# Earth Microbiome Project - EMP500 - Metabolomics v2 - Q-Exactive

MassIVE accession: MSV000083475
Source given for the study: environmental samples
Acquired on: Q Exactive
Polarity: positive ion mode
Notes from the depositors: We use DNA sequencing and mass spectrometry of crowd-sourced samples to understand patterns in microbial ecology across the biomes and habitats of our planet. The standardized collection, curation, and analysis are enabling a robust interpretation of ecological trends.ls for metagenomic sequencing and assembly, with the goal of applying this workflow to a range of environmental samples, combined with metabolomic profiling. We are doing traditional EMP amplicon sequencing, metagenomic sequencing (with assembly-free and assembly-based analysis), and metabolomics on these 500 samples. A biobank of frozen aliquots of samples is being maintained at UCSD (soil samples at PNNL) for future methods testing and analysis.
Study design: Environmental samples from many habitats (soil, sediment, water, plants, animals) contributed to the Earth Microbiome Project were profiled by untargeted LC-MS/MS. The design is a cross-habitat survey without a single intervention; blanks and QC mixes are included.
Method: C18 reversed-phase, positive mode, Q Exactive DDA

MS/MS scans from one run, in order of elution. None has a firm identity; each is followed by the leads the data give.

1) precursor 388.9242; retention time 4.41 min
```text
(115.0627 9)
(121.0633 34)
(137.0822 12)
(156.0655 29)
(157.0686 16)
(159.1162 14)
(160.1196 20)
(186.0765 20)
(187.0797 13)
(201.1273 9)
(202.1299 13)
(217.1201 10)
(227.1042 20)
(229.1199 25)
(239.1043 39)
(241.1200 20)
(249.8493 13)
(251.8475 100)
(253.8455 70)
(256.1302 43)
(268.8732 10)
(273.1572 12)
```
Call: Fragments with one fitting formula: 156.0655 C7H10NO3+, 137.0822 C6H9N4+. No confident formula. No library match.

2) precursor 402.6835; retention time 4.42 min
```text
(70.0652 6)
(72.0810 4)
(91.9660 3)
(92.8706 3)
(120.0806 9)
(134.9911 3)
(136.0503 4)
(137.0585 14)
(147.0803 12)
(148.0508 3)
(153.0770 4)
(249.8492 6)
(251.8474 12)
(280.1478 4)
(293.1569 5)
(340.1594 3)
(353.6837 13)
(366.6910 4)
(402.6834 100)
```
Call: Fragments with one fitting formula: 153.0770 C6H9N4O+, 120.0806 C8H10N+, 72.0810 C4H10N+, 70.0652 C4H8N+. Commonly read as 120.0806 (phenylalanine immonium), 70.0652 (proline immonium), though other structures fit. No confident formula. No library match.

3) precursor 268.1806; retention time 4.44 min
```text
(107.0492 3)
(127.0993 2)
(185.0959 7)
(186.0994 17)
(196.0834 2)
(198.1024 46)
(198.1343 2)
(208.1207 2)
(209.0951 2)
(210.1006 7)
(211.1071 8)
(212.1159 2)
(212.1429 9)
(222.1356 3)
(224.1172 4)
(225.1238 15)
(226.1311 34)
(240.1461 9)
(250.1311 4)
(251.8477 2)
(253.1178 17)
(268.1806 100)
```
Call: Best ion formula, uncertain: C17H22N3+.

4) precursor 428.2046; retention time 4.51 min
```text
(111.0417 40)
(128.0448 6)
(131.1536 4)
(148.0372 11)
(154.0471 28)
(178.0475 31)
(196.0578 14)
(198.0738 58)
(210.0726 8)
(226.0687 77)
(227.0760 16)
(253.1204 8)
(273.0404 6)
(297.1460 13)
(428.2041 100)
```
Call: Ranked ion formulas (unconfirmed): C22H31NNaO6+, score 0.25. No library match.

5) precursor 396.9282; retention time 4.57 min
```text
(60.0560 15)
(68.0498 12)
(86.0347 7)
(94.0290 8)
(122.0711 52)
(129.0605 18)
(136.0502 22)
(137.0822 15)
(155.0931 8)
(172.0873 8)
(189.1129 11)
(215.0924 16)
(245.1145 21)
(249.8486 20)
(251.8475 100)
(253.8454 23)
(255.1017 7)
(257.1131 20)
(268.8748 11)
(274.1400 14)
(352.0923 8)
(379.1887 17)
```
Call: Fragments with one fitting formula: 172.0873 C10H10N3+, 155.0931 C6H11N4O+, 137.0822 C6H9N4+, 136.0502 C6H6N3O+, 122.0711 C6H8N3+, 94.0290 C5H4NO+, 68.0498 C4H6N+. No confident formula. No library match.

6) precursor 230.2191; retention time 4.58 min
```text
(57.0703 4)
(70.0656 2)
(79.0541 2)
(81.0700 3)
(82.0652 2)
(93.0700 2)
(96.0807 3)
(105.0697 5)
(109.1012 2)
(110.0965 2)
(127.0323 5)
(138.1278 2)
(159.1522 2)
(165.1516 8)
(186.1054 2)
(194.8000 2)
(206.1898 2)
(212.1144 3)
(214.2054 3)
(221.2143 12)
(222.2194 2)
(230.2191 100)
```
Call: No confident formula. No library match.

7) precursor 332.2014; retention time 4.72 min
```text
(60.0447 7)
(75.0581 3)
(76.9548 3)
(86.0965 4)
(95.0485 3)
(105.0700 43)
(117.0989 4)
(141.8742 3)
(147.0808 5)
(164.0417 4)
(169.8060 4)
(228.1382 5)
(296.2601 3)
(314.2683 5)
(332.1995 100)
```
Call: Best ion formula, uncertain: C23H26NO+. (p = 0.55).
Ranked candidates for C23H25NO [M+H]+: Cc1ccc(COc2ccc(CNCCc3ccccc3)cc2)cc1 19% | Cc1cccc(COc2ccc(CNCCc3ccccc3)cc2)c1 5% | 2-[1-phenyl-3-(1-phenylethylamino)propyl]phenol, CC(NCCC(c1ccccc1)c1ccccc1O)c1ccccc1 5% | not listed 71%
Peaks: 332.1995 C23H26NO+ (precursor) | 228.1382 C15H18NO+ | 147.0808 C10H11O+ | 105.0700 C8H9+ | 95.0485 C6H7O+ | 86.0965 C5H12N+ | 60.0447 C2H6NO+

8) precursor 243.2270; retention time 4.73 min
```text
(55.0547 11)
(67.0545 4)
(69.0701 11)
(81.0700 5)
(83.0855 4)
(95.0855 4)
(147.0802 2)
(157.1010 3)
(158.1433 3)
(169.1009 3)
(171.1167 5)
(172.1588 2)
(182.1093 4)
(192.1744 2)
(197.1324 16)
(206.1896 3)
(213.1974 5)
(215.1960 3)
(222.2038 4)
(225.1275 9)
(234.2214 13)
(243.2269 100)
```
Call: Neutral losses: C2H4 to 215.1960. No confident formula. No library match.

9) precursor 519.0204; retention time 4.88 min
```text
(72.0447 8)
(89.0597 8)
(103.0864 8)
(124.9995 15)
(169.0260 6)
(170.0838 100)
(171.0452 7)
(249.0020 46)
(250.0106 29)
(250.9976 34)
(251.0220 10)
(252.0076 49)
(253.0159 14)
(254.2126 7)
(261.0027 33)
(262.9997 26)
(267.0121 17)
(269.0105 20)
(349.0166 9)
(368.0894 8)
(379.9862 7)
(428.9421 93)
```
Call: Fragments with one fitting formula: 103.0864 C4H11N2O+, 89.0597 C4H9O2+, 72.0447 C3H6NO+. No confident formula. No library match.

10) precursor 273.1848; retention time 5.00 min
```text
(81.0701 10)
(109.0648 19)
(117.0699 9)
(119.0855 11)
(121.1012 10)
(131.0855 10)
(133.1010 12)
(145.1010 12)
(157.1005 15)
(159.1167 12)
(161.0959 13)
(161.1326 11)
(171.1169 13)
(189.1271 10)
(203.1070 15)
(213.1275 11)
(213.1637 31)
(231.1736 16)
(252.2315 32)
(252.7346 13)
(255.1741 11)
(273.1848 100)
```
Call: The ion is C18H25O2+. (p = 1.00).
Peaks: 273.1848 C18H25O2+ (precursor) | 255.1741 C18H23O+ loss of H2O | 231.1736 C16H23O+ loss of C2H2O | 213.1637 C16H21+ loss of C2H4O2 | 213.1275 C15H17O+ loss of C3H8O | 203.1070 C13H15O2+ loss of C5H10 | 189.1271 C13H17O+ loss of C5H8O | 171.1169 C13H15+ | 161.1326 C12H17+ | 161.0959 C11H13O+ | 159.1167 C12H15+ | 157.1005 C12H13+ | 145.1010 C11H13+ | 133.1010 C10H13+ | 131.0855 C10H11+ | 121.1012 C9H13+ | 119.0855 C9H11+ | 117.0699 C9H9+ | 109.0648 C7H9O+ | 81.0701 C6H9+

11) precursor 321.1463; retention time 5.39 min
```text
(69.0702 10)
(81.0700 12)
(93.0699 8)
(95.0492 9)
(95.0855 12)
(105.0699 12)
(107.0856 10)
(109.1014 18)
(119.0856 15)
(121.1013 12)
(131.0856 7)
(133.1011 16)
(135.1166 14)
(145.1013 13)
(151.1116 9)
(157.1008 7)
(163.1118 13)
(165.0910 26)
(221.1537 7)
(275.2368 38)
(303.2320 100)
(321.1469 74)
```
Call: Best ion formula, uncertain: C16H26KO4+. Another ion of the same compound would help confirm this. (p = 0.81).
Peaks: 321.1469 C16H26KO4+ (precursor) | 221.1537 C14H21O2+ loss of C2H5KO2 | 165.0910 C10H13O2+ | 163.1118 C11H15O+ | 157.1008 C12H13+ | 151.1116 C10H15O+ | 145.1013 C11H13+ | 135.1166 C10H15+ | 133.1011 C10H13+ | 131.0856 C10H11+ | 121.1013 C9H13+ | 119.0856 C9H11+ | 109.1014 C8H13+ | 107.0856 C8H11+ | 105.0699 C8H9+ | 95.0855 C7H11+ | 95.0492 C6H7O+ | 93.0699 C7H9+ | 81.0700 C6H9+ | 69.0702 C5H9+

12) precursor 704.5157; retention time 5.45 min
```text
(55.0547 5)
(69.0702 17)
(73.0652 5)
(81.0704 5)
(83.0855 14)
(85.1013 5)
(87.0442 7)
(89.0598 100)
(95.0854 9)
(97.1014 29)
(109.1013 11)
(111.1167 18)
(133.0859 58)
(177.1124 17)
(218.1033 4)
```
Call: C34H74NO13+; most likely C34H70O13 as [M+NH4]+. No structure assigned. (p = 0.94).
Ranked candidates for C34H70O13 [M+NH4]+: CCCCCCCCCCC(O)COCCOCCOCCOCCOCCOCCOCCOCCOCCOCCOCCO 8% | OCCCCCCCCCCCCOCCOCCOCCOCCOCCOCCOCCOCCOCCOCCOCCO (in silico) 6% | not listed 86%
Peaks: 218.1033 C9H16NO5+ | 177.1124 C8H17O4+ | 133.0859 C6H13O3+ | 111.1167 C8H15+ | 109.1013 C8H13+ | 97.1014 C7H13+ | 95.0854 C7H11+ | 89.0598 C4H9O2+ | 87.0442 C4H7O2+ | 85.1013 C6H13+ | 83.0855 C6H11+ | 81.0704 C6H9+ | 73.0652 C4H9O+ | 69.0702 C5H9+ | 55.0547 C4H7+

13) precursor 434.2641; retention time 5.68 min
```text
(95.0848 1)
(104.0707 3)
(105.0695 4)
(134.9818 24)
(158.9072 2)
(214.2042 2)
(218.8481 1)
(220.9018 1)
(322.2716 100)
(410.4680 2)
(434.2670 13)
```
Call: Ranked ion formulas (unconfirmed): C19H42NNaO6P+, score 0.42. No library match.

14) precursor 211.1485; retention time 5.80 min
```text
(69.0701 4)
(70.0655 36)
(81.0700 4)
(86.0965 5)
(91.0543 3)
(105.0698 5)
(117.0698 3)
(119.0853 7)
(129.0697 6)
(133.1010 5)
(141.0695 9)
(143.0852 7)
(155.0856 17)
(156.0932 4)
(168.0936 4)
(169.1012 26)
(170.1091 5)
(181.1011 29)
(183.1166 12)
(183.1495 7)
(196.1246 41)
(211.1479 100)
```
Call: Neutral losses: C2H4 to 183.1166, C3H6 to 169.1012, C4H8 to 155.0856, C5H8 to 143.0852. Fragments with one fitting formula: 169.1012 C13H13+, 155.0856 C12H11+, 143.0852 C11H11+, 141.0695 C11H9+, 133.1010 C10H13+, 129.0697 C10H9+, 119.0853 C9H11+, 117.0698 C9H9+, 105.0698 C8H9+, 91.0543 C7H7+, 81.0700 C6H9+. No confident formula. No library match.

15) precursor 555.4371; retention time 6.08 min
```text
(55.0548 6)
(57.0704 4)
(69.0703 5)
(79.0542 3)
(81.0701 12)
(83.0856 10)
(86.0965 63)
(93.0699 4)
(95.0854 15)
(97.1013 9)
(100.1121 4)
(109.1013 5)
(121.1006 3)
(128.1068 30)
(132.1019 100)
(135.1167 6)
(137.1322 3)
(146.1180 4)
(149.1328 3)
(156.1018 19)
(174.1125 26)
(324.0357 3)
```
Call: Best ion formula, uncertain: C31H59N2O6+. (p = 0.65).
Peaks: 174.1125 C8H16NO3+ | 156.1018 C8H14NO2+ | 146.1180 C7H16NO2+ | 135.1167 C10H15+ | 132.1019 C6H14NO2+ | 128.1068 C7H14NO+ | 109.1013 C8H13+ | 97.1013 C7H13+ | 95.0854 C7H11+ | 93.0699 C7H9+ | 86.0965 C5H12N+ | 83.0856 C6H11+ | 81.0701 C6H9+ | 69.0703 C5H9+ | 57.0704 C4H9+ | 55.0548 C4H7+

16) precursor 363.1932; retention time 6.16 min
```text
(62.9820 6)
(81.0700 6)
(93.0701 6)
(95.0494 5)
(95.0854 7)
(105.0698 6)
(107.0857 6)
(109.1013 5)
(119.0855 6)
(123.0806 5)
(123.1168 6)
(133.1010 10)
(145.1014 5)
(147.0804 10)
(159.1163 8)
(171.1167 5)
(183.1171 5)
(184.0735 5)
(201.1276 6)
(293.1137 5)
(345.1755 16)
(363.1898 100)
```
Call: Fragments with one fitting formula: 171.1167 C13H15+, 145.1014 C11H13+, 133.1010 C10H13+, 123.1168 C9H15+, 123.0806 C8H11O+, 119.0855 C9H11+, 109.1013 C8H13+, 107.0857 C8H11+, 105.0698 C8H9+, 95.0854 C7H11+, 95.0494 C6H7O+, 93.0701 C7H9+, 81.0700 C6H9+. No confident formula. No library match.

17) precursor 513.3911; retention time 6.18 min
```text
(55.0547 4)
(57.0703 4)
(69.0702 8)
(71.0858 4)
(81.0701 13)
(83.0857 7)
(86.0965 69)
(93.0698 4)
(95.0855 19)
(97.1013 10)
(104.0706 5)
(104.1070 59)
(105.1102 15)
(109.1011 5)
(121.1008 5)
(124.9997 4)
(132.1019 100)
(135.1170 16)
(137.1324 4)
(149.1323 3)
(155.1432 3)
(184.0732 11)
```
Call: Fragments with one fitting formula: 135.1170 C10H15+, 132.1019 C6H14NO2+, 104.1070 C5H14NO+, 104.0706 C4H10NO2+, 97.1013 C7H13+, 95.0855 C7H11+, 86.0965 C5H12N+, 83.0857 C6H11+, 81.0701 C6H9+, 69.0702 C5H9+. Commonly read as 104.1070 (choline), though other structures fit. Ranked ion formulas (unconfirmed): C28H53N2O6+, score 0.17. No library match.

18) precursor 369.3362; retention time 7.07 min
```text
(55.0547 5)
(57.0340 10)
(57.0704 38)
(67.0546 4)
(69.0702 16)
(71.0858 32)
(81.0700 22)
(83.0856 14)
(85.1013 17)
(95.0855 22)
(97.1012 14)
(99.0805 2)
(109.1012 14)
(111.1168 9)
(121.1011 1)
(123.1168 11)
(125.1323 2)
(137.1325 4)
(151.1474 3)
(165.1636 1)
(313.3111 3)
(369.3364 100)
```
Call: Probably MG 20:0, C23H46O4, as [M+H-H2O]+. (p = 0.81).
Peaks: 369.3364 C23H45O3+ (precursor) | 313.3111 C20H41O2+ loss of C3H4O | 151.1474 C11H19+ | 137.1325 C10H17+ | 125.1323 C9H17+ | 123.1168 C9H15+ | 111.1168 C8H15+ | 109.1012 C8H13+ | 99.0805 C6H11O+ | 97.1012 C7H13+ | 95.0855 C7H11+ | 85.1013 C6H13+ | 83.0856 C6H11+ | 81.0700 C6H9+ | 71.0858 C5H11+ | 69.0702 C5H9+ | 67.0546 C5H7+ | 57.0704 C4H9+ | 57.0340 C3H5O+ | 55.0547 C4H7+

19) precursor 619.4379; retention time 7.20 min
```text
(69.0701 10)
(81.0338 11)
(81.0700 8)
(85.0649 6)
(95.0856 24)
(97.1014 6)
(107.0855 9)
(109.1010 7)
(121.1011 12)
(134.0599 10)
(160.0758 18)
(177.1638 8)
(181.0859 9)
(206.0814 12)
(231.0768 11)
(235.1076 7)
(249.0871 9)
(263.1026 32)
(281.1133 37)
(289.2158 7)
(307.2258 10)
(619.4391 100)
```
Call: Best ion formula, uncertain: C31H64NaO10+. Another ion of the same compound would help confirm this. (p = 0.57).
Peaks: 619.4391 C31H64NaO10+ (precursor) | 289.2158 C19H29O2+ | 181.0859 C10H13O3+ | 177.1638 C13H21+ | 121.1011 C9H13+ | 109.1010 C8H13+ | 107.0855 C8H11+ | 97.1014 C7H13+ | 95.0856 C7H11+ | 85.0649 C5H9O+ | 81.0700 C6H9+ | 81.0338 C5H5O+ | 69.0701 C5H9+

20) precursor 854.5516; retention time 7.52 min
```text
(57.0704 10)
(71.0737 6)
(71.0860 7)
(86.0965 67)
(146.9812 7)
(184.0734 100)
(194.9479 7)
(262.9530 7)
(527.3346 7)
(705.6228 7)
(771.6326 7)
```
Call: A weak lead: PC 38:6;O3, C46H80NO11P, [M+H]+. (p = 0.60).
Peaks: 527.3346 C25H52O9P+ | 184.0734 C5H15NO4P+ | 86.0965 C5H12N+ | 71.0860 C5H11+ | 57.0704 C4H9+

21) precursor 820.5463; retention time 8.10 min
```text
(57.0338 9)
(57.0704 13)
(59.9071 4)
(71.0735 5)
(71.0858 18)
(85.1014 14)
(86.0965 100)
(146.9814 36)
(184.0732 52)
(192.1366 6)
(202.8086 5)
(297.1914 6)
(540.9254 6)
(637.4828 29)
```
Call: Fragments with one fitting formula: 86.0965 C5H12N+, 85.1014 C6H13+, 71.0858 C5H11+, 57.0704 C4H9+, 57.0338 C3H5O+. No confident formula. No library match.

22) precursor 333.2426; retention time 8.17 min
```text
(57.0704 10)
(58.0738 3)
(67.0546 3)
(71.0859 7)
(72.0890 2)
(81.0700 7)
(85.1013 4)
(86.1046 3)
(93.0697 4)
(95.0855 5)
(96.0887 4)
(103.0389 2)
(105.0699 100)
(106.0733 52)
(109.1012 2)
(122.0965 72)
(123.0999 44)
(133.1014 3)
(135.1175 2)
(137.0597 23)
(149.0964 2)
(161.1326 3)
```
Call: The ion is C21H33O3+. This scan alone may not settle the call.
